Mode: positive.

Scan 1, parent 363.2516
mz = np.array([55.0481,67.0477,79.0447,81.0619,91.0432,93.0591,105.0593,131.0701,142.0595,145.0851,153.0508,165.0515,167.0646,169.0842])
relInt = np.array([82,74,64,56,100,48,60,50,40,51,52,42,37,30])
Unassigned. RT 1.6 min.

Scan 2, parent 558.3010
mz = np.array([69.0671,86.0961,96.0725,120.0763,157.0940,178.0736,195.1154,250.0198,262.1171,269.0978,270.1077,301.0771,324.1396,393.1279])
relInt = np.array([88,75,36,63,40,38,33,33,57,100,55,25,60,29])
Best ion formula, uncertain: C29H45NNaO8+. Another ion of the same compound would help confirm this. Estimated probability 0.64. RT 1.4 min.
Peak formulas, by exact mass: m/z 86.0961 C5H12N+; m/z 270.1077 C14H17NNaO3+; m/z 324.1396 C14H23NNaO6+

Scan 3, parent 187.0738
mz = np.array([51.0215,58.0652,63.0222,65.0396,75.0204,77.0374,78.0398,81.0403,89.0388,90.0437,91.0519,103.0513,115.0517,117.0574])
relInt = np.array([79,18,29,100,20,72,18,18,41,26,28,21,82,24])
Best ion formula, uncertain: C12H11O2+. Estimated probability 0.51. RT 1.5 min.
Peak formulas, by exact mass: m/z 51.0215 C4H3+ (loss of C8H8O2); m/z 63.0222 C5H3+ (loss of C7H8O2); m/z 65.0396 C5H5+ (loss of C7H6O2); m/z 77.0374 C6H5+ (loss of C6H6O2); m/z 89.0388 C7H5+ (loss of C5H6O2)

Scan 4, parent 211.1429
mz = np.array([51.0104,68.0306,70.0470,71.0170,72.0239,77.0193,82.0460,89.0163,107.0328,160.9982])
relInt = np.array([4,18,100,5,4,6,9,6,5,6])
Best ion formula, uncertain: C11H19N2O2+. A better scan would help confirm this. Much of the strong signal is not assigned to this ion. RT 1.2 min.

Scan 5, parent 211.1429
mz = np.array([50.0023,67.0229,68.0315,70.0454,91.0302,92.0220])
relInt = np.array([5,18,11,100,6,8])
Best ion formula, uncertain: C11H19N2O2+. A better scan would help confirm this. Much of the strong signal is not assigned to this ion. RT 1.2 min.

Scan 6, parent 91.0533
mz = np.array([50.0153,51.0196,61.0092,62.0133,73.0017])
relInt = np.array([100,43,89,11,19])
Composition C7H7+; not identified further. A better scan would help confirm this. Much of the strong signal is not assigned to this ion. RT 1.3 min.

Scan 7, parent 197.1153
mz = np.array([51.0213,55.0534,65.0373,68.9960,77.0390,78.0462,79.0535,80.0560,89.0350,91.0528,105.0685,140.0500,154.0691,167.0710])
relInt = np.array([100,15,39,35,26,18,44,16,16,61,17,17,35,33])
C11H17O3+; most likely C11H16O3 as [M+H]+. No structure assigned. A better scan would help confirm this. Estimated probability 0.79. RT 1.4 min.
Peak formulas, by exact mass: m/z 51.0213 C4H3+ (loss of C7H14O3); m/z 55.0534 C4H7+ (loss of C7H10O3); m/z 65.0373 C5H5+ (loss of C6H12O3); m/z 68.9960 C3HO2+ (loss of C8H16O); m/z 77.0390 C6H5+ (loss of C5H12O3); m/z 79.0535 C6H7+ (loss of C5H10O3); m/z 91.0528 C7H7+ (loss of C4H10O3); m/z 105.0685 C8H9+ (loss of C3H8O3); m/z 167.0710 C9H11O3+ (loss of C2H6)

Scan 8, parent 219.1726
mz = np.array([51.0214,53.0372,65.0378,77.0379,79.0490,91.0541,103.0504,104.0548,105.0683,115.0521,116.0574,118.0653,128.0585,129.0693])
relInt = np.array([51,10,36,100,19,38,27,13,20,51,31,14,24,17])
Composition C15H23O+; not identified further. A better scan would help confirm this. Estimated probability 0.96. RT 1.7 min.
Peak formulas, by exact mass: m/z 51.0214 C4H3+ (loss of C11H20O); m/z 53.0372 C4H5+ (loss of C11H18O); m/z 65.0378 C5H5+ (loss of C10H18O); m/z 77.0379 C6H5+ (loss of C9H18O); m/z 91.0541 C7H7+ (loss of C8H16O); m/z 105.0683 C8H9+ (loss of C7H14O)

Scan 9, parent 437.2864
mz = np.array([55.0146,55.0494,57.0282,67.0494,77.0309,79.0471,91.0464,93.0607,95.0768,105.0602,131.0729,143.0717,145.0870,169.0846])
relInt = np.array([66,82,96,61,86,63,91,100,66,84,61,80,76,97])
Best ion formula, uncertain: C25H41O6+. A better scan would help confirm this. Much of the strong signal is not assigned to this ion. RT 1.6 min.

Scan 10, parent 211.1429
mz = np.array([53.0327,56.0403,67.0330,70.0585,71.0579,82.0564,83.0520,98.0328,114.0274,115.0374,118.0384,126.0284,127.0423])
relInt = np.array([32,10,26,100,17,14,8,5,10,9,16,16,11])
Composition C11H19N2O2+; not identified further. A better scan would help confirm this. Much of the strong signal is not assigned to this ion. RT 1.2 min.

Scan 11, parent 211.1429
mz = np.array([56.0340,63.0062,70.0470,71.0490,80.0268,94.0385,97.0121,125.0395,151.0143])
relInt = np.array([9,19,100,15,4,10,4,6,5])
Best ion formula, uncertain: C11H19N2O2+. Much of the strong signal is not assigned to this ion. RT 1.2 min.

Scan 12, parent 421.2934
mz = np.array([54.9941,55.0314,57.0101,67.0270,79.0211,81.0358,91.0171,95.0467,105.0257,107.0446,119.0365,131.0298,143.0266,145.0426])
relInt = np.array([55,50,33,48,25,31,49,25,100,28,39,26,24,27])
Composition C25H41O5+; not identified further. A better scan would help confirm this. Much of the strong signal is not assigned to this ion. RT 2.0 min.

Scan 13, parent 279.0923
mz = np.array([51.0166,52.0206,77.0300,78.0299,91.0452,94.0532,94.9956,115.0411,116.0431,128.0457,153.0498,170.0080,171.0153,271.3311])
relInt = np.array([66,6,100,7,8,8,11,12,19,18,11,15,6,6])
Best ion formula, uncertain: C8H15N4O7+. A better scan would help confirm this. Much of the strong signal is not assigned to this ion. RT 2.0 min.

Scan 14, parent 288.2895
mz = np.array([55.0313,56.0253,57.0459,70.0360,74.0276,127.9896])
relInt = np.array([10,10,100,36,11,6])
Composition C17H38NO2+; not identified further. A better scan would help confirm this. Much of the strong signal is not assigned to this ion. RT 2.0 min.

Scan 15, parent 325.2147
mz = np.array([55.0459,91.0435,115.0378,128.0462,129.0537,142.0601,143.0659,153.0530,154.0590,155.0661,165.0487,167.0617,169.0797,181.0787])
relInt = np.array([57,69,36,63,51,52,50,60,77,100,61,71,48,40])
Best ion formula, uncertain: C22H29O2+. A better scan would help confirm this. Much of the strong signal is not assigned to this ion. RT 1.6 min.

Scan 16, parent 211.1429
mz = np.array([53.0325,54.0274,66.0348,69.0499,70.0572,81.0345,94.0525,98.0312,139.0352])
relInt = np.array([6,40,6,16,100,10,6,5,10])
Best ion formula, uncertain: C11H19N2O2+. A better scan would help confirm this. Much of the strong signal is not assigned to this ion. RT 1.2 min.

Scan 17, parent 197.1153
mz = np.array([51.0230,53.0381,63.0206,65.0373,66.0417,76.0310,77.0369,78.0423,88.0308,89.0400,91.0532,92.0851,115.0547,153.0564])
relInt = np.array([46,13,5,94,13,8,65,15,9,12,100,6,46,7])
C11H17O3+; most likely C11H16O3 as [M+H]+. No structure assigned. Estimated probability 0.84. RT 1.4 min.
Peak formulas, by exact mass: m/z 51.0230 C4H3+ (loss of C7H14O3); m/z 53.0381 C4H5+ (loss of C7H12O3); m/z 65.0373 C5H5+ (loss of C6H12O3); m/z 77.0369 C6H5+ (loss of C5H12O3); m/z 91.0532 C7H7+ (loss of C4H10O3); m/z 115.0547 C9H7+ (loss of C2H10O3)

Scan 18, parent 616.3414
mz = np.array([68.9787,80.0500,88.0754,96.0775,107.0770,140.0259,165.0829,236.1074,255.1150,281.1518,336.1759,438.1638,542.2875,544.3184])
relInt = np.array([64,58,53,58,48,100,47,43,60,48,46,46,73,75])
Small ions: 88.0754 C4H10NO+, 80.0500 C5H6N+. RT 1.7 min.

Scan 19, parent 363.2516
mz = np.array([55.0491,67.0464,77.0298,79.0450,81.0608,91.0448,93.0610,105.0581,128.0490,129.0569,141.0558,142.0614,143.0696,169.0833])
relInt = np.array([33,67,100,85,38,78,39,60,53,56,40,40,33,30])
Composition C22H35O4+; not identified further. A better scan would help confirm this. Much of the strong signal is not assigned to this ion. RT 1.6 min.

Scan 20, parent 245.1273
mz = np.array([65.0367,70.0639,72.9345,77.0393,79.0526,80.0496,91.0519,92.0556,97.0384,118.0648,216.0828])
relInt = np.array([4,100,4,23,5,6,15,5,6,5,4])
[M+H]+ of C14H16N2O2; a weak lead is cyclo(L-Phe-D-Pro), O=C1NC(Cc2ccccc2)C(=O)N2CCCC12 or something close to it. Estimated probability 0.68. RT 1.3 min.
Structure candidates for C14H16N2O2 [M+H]+, most likely first: cyclo(L-Phe-D-Pro), O=C1NC(Cc2ccccc2)C(=O)N2CCCC12 68%; something else 32%
Peak formulas, by exact mass: m/z 65.0367 C5H5+ (loss of C9H12N2O2); m/z 70.0639 C4H8N+ (loss of C10H9NO2); m/z 77.0393 C6H5+ (loss of C8H12N2O2); m/z 79.0526 C6H7+ (loss of C8H10N2O2); m/z 80.0496 C5H6N+ (loss of C9H11NO2); m/z 97.0384 C4H5N2O+ (loss of C10H12O); m/z 118.0648 C8H8N+ (loss of C6H9NO2)

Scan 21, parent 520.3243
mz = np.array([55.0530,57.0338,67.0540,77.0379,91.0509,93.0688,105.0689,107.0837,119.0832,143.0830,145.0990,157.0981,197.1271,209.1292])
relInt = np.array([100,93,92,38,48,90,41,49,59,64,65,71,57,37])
Best ion formula, uncertain: C29H46NO7+. Another ion of the same compound would help confirm this. RT 1.5 min.

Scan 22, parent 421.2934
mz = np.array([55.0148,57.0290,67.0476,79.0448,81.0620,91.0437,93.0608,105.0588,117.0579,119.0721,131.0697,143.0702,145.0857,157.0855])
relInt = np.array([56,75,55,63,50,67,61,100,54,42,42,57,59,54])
Composition C25H41O5+; not identified further. A better scan would help confirm this. Much of the strong signal is not assigned to this ion. RT 1.9 min.

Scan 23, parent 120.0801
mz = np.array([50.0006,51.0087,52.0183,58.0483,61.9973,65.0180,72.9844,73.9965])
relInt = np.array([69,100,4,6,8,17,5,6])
Composition C8H10N+; not identified further. A better scan would help confirm this. Estimated probability 0.96. RT 1.2 min.
Peak formulas, by exact mass: m/z 52.0183 C3H2N+ (loss of C5H8)

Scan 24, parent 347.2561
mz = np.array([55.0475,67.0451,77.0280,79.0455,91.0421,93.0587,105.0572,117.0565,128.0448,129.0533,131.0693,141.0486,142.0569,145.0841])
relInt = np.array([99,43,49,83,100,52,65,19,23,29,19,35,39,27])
Composition C22H35O3+; not identified further. A better scan would help confirm this. Much of the strong signal is not assigned to this ion. RT 2.0 min.

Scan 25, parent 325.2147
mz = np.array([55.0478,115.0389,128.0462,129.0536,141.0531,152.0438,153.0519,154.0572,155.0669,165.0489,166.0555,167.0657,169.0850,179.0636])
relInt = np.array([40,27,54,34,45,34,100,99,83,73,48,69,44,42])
Composition C22H29O2+; not identified further. A better scan would help confirm this. Much of the strong signal is not assigned to this ion. RT 1.6 min.

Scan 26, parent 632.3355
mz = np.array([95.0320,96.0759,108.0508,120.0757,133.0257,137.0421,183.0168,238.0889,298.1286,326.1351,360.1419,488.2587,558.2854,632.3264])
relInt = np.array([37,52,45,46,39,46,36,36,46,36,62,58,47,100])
Not annotated. RT 1.5 min.

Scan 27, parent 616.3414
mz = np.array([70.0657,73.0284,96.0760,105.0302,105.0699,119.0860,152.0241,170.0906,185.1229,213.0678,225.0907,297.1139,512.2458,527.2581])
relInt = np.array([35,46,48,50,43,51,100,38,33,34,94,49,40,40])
Small ions: 105.0699 C8H9+, 73.0284 C3H5O2+, 70.0657 C4H8N+. Commonly read as 70.0657 (proline immonium), though other structures fit. RT 1.7 min.

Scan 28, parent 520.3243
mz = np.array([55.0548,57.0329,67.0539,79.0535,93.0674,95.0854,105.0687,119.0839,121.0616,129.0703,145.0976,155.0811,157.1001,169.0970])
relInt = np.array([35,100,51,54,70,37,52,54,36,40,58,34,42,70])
Best ion formula, uncertain: C29H46NO7+. Estimated probability 0.58. RT 1.5 min.
Peak formulas, by exact mass: m/z 55.0548 C4H7+; m/z 57.0329 C3H5O+; m/z 67.0539 C5H7+; m/z 79.0535 C6H7+; m/z 95.0854 C7H11+; m/z 105.0687 C8H9+; m/z 119.0839 C9H11+; m/z 129.0703 C10H9+; m/z 157.1001 C12H13+

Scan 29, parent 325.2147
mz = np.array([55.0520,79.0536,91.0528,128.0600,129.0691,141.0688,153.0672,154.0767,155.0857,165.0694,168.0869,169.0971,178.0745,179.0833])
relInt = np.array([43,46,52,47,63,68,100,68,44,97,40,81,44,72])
Composition C22H29O2+; not identified further. A better scan would help confirm this. Estimated probability 0.90. RT 1.6 min.
Peak formulas, by exact mass: m/z 79.0536 C6H7+; m/z 91.0528 C7H7+; m/z 129.0691 C10H9+ (loss of C12H20O2); m/z 141.0688 C11H9+ (loss of C11H20O2); m/z 155.0857 C12H11+ (loss of C10H18O2); m/z 165.0694 C13H9+ (loss of C9H20O2); m/z 179.0833 C14H11+ (loss of C8H18O2)

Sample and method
Organism or sample type: Antarctic bacteria
MS platform: Agilent QTOF
Preparation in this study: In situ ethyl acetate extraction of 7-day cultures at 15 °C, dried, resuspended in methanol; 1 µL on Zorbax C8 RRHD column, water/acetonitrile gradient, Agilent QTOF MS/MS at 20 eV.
Run details: medium: CGA
Project: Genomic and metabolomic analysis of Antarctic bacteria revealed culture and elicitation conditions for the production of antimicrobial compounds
Tags: Metabolome, Antarctic, Bacteria
Accession: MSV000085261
